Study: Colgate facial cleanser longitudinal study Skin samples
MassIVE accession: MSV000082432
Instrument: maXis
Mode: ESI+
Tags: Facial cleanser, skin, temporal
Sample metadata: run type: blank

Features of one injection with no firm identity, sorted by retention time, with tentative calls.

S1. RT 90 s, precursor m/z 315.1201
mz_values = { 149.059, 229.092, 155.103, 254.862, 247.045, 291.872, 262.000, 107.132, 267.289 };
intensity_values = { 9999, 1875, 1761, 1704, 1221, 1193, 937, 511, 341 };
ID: [M+H]+ of C18H18O5, probably Diethylene glycol dibenzoate, O=C(OCCOCCOC(=O)c1ccccc1)c1ccccc1. This scan alone may not settle the call. (p = 0.71).
Structure candidates for C18H18O5 [M+H]+, most likely first: Diethylene glycol dibenzoate, O=C(OCCOCCOC(=O)c1ccccc1)c1ccccc1: 0.71; other: 0.29

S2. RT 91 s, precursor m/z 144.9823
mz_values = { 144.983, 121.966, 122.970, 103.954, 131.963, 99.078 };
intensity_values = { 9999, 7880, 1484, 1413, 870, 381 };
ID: Likely inorganic or metal-containing ion. This scan alone may not settle the call. (p = 0.77)

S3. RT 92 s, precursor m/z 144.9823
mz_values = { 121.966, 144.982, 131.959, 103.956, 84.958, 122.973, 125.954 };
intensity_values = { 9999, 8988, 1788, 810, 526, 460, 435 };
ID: Likely inorganic or metal-containing ion. (p = 0.80)

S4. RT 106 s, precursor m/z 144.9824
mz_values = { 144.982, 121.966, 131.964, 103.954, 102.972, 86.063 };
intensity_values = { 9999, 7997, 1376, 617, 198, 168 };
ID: Likely inorganic or metal-containing ion. This scan alone may not settle the call. (p = 0.77)

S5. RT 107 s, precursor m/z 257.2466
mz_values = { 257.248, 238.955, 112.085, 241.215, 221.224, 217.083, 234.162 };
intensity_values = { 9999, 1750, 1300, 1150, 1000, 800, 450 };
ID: Precursor loses 2 H2O to 221.224. Tentative composition C16H33O2+.

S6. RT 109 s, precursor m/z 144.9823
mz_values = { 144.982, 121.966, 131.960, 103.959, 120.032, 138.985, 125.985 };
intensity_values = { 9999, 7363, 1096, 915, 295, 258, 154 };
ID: Likely inorganic or metal-containing ion. This scan alone may not settle the call. (p = 0.73)

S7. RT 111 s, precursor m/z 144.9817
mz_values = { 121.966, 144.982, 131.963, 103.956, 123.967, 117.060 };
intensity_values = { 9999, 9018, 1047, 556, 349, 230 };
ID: Likely inorganic or metal-containing ion. (p = 0.80)

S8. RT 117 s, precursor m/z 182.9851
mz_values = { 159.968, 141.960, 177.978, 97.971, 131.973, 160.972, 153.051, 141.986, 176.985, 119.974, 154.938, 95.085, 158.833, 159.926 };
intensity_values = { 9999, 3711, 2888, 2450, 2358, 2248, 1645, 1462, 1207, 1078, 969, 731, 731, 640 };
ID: Likely inorganic or metal-containing ion. (p = 0.80)

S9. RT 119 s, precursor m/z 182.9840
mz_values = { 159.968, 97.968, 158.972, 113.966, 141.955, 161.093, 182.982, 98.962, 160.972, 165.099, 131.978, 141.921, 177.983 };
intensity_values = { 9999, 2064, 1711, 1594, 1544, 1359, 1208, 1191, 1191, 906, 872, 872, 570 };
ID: Likely inorganic or metal-containing ion. (p = 0.80)

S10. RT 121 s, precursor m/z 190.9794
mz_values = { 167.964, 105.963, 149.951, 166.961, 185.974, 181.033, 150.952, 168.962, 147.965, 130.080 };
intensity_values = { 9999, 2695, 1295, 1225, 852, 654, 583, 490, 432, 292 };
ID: Likely inorganic or metal-containing ion. (p = 0.80)

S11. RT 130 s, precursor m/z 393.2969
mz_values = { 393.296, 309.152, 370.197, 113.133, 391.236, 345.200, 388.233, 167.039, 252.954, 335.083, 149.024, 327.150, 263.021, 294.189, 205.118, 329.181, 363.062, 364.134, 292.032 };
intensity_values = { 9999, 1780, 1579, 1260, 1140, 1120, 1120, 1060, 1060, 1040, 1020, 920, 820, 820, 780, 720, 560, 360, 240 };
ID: Tentative composition C22H42NaO4+. This ion alone may not settle the call.

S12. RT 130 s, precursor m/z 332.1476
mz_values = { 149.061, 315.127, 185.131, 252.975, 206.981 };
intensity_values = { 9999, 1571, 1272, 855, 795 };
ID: Tentative composition C18H22NO5+. (p = 0.83)

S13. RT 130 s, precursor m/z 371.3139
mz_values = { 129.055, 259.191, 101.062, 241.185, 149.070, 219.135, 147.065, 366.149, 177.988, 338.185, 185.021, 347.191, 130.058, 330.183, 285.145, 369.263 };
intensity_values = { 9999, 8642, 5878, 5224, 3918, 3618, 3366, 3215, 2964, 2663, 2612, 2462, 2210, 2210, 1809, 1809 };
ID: Composition C22H43O4+; not identified further. Much of the strong signal is not assigned to this ion.

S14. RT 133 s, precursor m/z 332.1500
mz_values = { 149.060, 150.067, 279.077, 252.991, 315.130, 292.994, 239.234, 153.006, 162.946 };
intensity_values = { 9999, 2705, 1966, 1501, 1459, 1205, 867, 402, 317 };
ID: Tentative composition C18H22NO5+. (p = 0.77).
Structure candidates for C18H18O5 [M+NH4]+, most likely first: Diethylene glycol dibenzoate, O=C(OCCOCCOC(=O)c1ccccc1)c1ccccc1: 0.36; other: 0.64

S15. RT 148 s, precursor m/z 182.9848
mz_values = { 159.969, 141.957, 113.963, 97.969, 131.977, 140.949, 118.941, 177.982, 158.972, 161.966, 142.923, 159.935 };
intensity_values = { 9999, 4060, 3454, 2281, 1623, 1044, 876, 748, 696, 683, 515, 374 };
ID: Likely inorganic or metal-containing ion. (p = 0.80)

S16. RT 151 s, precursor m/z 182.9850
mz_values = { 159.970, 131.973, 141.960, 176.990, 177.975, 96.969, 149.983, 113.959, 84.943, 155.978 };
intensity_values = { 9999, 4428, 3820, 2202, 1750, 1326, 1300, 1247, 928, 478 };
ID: Likely inorganic or metal-containing ion. (p = 0.80)

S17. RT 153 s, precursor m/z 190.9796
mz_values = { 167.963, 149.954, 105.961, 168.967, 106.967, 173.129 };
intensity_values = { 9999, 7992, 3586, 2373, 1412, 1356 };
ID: Likely inorganic or metal-containing ion. (p = 0.80)

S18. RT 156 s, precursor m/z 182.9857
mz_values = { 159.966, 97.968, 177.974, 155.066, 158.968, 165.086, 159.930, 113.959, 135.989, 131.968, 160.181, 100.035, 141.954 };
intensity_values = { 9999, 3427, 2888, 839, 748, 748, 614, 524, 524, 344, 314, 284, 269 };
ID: Likely inorganic or metal-containing ion. (p = 0.80)

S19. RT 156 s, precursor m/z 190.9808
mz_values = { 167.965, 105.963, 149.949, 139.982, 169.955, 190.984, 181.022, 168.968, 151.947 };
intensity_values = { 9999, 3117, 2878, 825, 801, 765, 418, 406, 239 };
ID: Likely inorganic or metal-containing ion. (p = 0.80)

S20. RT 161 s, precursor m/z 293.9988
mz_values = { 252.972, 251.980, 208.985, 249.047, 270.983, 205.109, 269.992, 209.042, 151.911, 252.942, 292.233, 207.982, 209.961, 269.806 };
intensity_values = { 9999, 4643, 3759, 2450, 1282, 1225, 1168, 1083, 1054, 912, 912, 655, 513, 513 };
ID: Formula candidates: C11H8N3O3S2+, score 0.11.

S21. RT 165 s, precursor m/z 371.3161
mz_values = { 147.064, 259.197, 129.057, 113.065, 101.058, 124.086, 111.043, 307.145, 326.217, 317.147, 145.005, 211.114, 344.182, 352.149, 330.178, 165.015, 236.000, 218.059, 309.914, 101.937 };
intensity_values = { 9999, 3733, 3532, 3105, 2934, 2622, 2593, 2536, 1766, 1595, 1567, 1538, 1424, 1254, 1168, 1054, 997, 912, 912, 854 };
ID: Tentative composition C22H43O4+. Much of the strong signal is not assigned to this ion.

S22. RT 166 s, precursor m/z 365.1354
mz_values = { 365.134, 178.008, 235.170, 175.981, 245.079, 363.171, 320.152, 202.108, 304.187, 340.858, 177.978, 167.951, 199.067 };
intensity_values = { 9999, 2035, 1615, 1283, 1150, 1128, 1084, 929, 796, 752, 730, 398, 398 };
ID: Formula candidates: C18H25N2O2S2+, score 0.12.
